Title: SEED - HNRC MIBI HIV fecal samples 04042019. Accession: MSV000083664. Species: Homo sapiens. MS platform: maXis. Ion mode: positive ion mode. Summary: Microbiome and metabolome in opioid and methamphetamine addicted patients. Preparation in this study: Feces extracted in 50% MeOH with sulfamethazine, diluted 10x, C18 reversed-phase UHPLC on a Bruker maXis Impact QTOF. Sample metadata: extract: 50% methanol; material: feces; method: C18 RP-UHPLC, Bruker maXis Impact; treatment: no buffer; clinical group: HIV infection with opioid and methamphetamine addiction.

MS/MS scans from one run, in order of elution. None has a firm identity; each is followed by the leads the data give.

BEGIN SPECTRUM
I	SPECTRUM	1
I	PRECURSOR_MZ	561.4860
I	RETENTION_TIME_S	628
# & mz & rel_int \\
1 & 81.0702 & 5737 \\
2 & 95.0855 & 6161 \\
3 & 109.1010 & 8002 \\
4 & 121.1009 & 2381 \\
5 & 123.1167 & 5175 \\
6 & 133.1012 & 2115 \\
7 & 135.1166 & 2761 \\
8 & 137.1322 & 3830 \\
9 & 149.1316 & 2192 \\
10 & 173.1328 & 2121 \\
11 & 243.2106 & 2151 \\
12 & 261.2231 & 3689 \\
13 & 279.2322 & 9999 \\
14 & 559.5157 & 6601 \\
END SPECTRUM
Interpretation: Fragment formulas: 123.1167 C9H15+, 109.1010 C8H13+, 95.0855 C7H11+, 81.0702 C6H9+. Ion formula C36H65O4+; adduct and structure open. Likely class: Fatty Acyls.

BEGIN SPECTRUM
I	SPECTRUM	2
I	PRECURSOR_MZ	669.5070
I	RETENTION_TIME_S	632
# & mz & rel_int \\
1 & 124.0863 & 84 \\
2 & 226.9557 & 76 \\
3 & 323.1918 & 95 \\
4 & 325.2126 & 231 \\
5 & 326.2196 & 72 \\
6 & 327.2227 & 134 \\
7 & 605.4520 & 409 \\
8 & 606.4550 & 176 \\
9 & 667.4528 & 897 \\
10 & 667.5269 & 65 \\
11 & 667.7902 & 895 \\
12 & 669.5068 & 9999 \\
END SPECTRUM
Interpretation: Likely inorganic or metal-containing ion. A better scan would help confirm this.

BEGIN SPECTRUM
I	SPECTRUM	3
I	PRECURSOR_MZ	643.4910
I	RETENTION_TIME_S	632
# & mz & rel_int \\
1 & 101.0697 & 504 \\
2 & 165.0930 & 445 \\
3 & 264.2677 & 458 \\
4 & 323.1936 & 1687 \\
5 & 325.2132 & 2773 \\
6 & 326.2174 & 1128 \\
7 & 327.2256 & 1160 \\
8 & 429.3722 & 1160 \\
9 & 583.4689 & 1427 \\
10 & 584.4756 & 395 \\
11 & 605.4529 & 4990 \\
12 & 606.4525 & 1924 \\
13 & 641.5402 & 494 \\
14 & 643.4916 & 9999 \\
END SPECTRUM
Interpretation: Tentative composition C38H68NaO6+. A better scan would help confirm this.

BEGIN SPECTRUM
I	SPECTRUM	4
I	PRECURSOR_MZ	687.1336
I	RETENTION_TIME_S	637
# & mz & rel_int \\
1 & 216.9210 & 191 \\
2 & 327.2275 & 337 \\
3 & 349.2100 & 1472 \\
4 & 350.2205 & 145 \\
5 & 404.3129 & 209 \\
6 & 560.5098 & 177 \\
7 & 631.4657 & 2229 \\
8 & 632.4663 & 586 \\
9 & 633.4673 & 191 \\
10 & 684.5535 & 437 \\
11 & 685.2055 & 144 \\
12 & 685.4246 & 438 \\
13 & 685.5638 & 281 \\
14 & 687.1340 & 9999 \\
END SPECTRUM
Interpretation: Likely inorganic or metal-containing ion. A better scan would help confirm this.

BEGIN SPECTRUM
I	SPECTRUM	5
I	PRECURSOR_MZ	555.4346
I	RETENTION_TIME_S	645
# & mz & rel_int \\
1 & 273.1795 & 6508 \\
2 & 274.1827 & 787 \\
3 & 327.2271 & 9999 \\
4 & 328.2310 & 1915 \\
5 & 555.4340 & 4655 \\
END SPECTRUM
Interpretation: Tentative composition C34H60NaO4+. This ion alone may not settle the call.

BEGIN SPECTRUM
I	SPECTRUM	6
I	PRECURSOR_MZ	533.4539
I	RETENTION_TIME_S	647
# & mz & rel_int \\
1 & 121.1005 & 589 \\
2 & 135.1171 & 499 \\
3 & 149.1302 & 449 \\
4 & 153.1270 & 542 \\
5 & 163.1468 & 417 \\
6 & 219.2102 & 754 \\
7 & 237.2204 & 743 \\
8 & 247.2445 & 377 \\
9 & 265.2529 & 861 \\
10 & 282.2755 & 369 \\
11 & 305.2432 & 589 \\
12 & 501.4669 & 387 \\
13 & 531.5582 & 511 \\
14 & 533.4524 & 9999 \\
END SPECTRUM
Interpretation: Assigned ions: 237.2204 C16H29O+, 219.2102 C16H27+, 153.1270 C10H17O+, 121.1005 C9H13+. Tentative composition C34H61O4+.

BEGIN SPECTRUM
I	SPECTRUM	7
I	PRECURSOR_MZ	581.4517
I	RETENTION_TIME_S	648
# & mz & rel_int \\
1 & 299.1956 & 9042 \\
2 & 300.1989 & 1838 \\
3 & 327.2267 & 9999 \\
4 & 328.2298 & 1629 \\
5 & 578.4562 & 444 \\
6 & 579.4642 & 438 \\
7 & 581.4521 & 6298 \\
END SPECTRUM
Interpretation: Fragments: 327.2267 C20H32NaO2+, 299.1956 C18H28NaO2+. Likely formula C36H62O4 ([M+Na]+, ion C36H62NaO4+).
Structure candidates for C36H62O4 [M+Na]+, most likely first: CCCCCC=CCC=CCC=CCC=CCCCC(=O)OC(CCCCCCCCCCCCC)CC(=O)O 8% | CCCCCC=CCC=CCC=CCC=CCCCC(=O)OC(CCCCCCCCCCCCCC)C(=O)O 7% | CCCCCC=CCC=CCC=CCC=CCCCC(=O)OC(CCCCCCCC)CCCCCCC(=O)O 6% | CCCCCC=CCC=CCC=CCC=CCCCC(=O)OC(CCCCCCCCC)CCCCCC(=O)O 5% | CCCCCC=CCC=CCC=CCC=CCCCC(=O)OC(CCCCC)CCCCCCCCCC(=O)O 5% | something else 69%

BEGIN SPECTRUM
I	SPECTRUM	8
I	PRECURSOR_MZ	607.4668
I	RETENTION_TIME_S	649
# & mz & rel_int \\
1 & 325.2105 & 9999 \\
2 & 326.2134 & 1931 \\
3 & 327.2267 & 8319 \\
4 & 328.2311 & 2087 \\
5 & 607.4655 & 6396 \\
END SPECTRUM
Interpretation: Tentative composition C38H64NaO4+. A better scan would help confirm this.
Structure candidates for C38H64O4 [M+Na]+, most likely first: CCCCCC=CCC=CCC=CCC=CCCCC(=O)OC(CC=CCCCCCCCC(=O)O)CCCCCC 17% | CCC=CCC=CCC=CCC=CCC=CCCCC(=O)OC(CCCCCCCCC)CCCCCCCC(=O)O 5% | CCC=CCC=CCC=CCC=CCC=CCCCC(=O)OC(CCCCCCCC)CCCCCCCCC(=O)O 3% | CCC=CCC=CCC=CCC=CCC=CCCCC(=O)OC(CCCCCCC)CCCCCCCCCC(=O)O 3% | something else 72%
